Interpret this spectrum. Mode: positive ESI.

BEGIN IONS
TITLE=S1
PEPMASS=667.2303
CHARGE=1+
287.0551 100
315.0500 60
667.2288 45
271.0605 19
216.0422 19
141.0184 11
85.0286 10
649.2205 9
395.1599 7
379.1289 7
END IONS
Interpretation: Low-mass fragments fit 85.0286 C4H5O2+. Ranked ion formulas (unconfirmed): C25H39N4O17+ (score 0.42, explains 97%); C37H35N2O10+ (score 0.31, explains 97%). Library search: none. Retention 9.5 min.

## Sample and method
Species named by the depositors: Solanum lycopersicum
Mass spectrometer: Q Exactive
Material: soil
Method: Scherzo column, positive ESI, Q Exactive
Extract: methanol-water (1:1)
Data set: Tomato Endophyte Positive Mode
